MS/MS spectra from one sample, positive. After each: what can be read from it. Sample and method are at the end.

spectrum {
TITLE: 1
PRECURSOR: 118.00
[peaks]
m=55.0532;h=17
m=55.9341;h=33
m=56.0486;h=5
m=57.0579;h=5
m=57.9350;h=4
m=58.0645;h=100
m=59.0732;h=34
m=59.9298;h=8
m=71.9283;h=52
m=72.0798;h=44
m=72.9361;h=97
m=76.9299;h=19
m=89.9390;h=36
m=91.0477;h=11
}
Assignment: Likely inorganic or metal-containing ion. Elutes at 3.9 min.

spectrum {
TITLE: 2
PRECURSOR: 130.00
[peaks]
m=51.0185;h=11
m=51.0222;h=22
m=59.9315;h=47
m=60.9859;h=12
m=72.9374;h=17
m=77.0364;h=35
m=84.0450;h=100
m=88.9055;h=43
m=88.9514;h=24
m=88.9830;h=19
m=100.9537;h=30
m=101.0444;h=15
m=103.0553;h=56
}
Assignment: Likely inorganic or metal-containing ion. Elutes at 3.9 min.

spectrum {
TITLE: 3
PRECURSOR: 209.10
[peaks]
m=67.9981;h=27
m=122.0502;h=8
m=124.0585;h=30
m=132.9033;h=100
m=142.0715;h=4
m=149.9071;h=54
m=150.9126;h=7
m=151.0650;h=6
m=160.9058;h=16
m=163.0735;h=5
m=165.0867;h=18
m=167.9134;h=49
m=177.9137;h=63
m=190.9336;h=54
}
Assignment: Likely inorganic or metal-containing ion. Elutes at 3.9 min.

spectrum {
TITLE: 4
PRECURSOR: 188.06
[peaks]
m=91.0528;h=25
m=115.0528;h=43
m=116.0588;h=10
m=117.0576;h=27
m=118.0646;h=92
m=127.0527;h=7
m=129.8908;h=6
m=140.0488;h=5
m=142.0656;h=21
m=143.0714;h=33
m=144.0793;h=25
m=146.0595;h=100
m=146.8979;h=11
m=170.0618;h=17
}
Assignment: Likely inorganic or metal-containing ion. A better scan would help confirm this. Elutes at 3.9 min.

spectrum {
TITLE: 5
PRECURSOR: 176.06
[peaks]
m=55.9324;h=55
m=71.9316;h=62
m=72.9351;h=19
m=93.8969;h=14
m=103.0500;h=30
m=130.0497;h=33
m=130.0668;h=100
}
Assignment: Likely inorganic or metal-containing ion. A better scan would help confirm this. Elutes at 3.9 min.

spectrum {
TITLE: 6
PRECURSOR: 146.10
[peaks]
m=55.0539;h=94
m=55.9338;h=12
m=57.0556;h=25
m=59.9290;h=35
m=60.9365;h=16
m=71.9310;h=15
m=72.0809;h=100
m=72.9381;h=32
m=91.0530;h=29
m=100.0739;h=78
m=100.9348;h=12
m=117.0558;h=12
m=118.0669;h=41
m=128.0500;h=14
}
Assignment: Likely inorganic or metal-containing ion. A better scan would help confirm this. Elutes at 3.9 min.

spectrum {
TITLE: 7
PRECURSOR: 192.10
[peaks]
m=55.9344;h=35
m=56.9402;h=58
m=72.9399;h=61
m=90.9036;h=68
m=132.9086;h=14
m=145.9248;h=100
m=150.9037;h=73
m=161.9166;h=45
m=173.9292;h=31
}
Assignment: Likely inorganic or metal-containing ion. A better scan would help confirm this. Elutes at 3.9 min.

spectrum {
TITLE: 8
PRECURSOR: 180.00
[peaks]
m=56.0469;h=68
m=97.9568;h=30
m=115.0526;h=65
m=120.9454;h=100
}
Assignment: Likely inorganic or metal-containing ion. A better scan would help confirm this. Elutes at 3.9 min.

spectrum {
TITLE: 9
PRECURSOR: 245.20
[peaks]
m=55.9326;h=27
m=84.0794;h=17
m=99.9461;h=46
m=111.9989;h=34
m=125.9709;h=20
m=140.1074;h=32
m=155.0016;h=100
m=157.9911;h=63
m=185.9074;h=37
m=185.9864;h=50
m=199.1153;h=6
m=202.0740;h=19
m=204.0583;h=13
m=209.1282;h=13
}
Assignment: Likely inorganic or metal-containing ion. A better scan would help confirm this. Elutes at 3.9 min.

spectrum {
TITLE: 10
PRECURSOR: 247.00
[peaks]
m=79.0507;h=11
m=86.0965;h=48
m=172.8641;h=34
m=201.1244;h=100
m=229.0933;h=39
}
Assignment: Likely inorganic or metal-containing ion. A better scan would help confirm this. Elutes at 3.9 min.

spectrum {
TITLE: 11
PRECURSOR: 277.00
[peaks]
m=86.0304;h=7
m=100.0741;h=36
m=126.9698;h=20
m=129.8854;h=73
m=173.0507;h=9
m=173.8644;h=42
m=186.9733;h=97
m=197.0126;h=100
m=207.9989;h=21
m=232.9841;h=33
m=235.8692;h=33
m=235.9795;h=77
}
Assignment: Likely inorganic or metal-containing ion. A better scan would help confirm this. Elutes at 3.9 min.

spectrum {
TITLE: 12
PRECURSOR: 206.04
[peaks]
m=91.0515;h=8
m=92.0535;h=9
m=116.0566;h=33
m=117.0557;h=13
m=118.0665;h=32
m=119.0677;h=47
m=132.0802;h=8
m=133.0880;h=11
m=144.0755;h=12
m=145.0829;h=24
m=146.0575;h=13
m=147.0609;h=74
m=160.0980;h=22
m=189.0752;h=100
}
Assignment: Likely siloxane background ion. A better scan would help confirm this. Elutes at 3.9 min.

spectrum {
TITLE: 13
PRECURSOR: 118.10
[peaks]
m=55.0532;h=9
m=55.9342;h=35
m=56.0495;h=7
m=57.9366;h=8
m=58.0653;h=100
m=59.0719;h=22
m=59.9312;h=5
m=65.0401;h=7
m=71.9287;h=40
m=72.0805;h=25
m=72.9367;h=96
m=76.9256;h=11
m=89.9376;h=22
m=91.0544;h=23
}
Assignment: Unknown. Elutes at 3.9 min.

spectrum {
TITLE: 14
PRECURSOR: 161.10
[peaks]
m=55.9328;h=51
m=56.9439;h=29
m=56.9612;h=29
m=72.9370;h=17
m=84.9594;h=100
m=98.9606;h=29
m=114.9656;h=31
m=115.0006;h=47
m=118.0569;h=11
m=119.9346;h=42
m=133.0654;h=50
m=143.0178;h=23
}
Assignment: Likely inorganic or metal-containing ion. A better scan would help confirm this. Elutes at 3.9 min.

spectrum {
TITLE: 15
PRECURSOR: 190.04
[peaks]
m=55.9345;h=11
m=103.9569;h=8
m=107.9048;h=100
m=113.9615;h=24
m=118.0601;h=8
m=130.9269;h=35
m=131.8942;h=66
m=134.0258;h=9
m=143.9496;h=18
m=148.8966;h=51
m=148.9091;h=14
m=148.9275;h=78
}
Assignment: Likely inorganic or metal-containing ion. Elutes at 3.9 min.

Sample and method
Species: Mus musculus
Acquired on: ABI Sciex 5600 TripleTOF
Study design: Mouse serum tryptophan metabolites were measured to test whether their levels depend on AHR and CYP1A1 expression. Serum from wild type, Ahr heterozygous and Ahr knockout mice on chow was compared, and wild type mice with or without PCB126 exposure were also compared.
Sample metadata: genotype: wild type; material: serum; treatment: PCB126; chromatography: Reversed phase; ACQUITY UPLC BEH C18 (100 x 2.1mm,1.7um)
Project: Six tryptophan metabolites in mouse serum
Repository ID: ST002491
